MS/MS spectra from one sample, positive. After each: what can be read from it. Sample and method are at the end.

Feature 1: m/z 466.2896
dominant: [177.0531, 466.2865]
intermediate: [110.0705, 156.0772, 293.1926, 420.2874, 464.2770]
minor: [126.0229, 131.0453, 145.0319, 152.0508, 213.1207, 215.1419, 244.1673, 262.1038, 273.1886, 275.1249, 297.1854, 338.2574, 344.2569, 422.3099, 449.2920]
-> Ion formula probably C24H40N3O6+. Estimated probability 0.53. RT 4.6 min.
Peaks: 466.2865 C24H40N3O6+ (precursor); 344.2569 C22H34NO2+; 338.2574 C22H32N3+; 262.1038 C9H16N3O6+; 244.1673 C16H22NO+; 215.1419 C15H19O+; 177.0531 C10H9O3+; 131.0453 C4H7N2O3+; 110.0705 C5H8N3+

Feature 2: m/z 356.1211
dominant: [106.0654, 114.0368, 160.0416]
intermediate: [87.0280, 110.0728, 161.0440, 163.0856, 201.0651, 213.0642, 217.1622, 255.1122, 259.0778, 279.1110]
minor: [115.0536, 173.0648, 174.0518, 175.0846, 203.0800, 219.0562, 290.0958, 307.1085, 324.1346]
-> Low-mass fragments fit 115.0536 C9H7+, 106.0654 C7H8N+. No confident formula. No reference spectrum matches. RT 4.6 min.

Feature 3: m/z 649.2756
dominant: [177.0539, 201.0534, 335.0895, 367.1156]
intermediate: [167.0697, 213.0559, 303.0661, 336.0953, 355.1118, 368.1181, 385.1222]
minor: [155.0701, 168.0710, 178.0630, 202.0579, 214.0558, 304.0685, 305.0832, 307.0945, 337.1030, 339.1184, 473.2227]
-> Likely formula C35H40N2O10 ([M+H]+, ion C35H41N2O10+). Estimated probability 0.84. RT 4.7 min.
Chance of each structure for C35H40N2O10 [M+H]+: COc1cc(C=CC(=O)NCCCCNC(=O)C=Cc2cc(OC)c3c(c2)C(CO)C(c2cc(OC)c(O)c(OC)c2)O3)ccc1O (in silico) 0.10; not listed 0.90
Peaks: 385.1222 C16H21N2O9+; 367.1156 C21H19O6+; 339.1184 C15H19N2O7+; 337.1030 C15H17N2O7+; 335.0895 C20H15O5+; 307.0945 C19H15O4+; 214.0558 C5H12NO8+; 201.0534 C12H9O3+; 178.0630 C13H8N+; 177.0539 C10H9O3+; 167.0697 C9H11O3+; 155.0701 C8H11O3+

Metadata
Organism: Mus musculus
MS platform: maXis
Preparation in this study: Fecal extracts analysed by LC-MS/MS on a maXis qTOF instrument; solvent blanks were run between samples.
Method: maXis qTOF, LC-MS/MS
Material: feces
Time: week 2, t=0
Treatment: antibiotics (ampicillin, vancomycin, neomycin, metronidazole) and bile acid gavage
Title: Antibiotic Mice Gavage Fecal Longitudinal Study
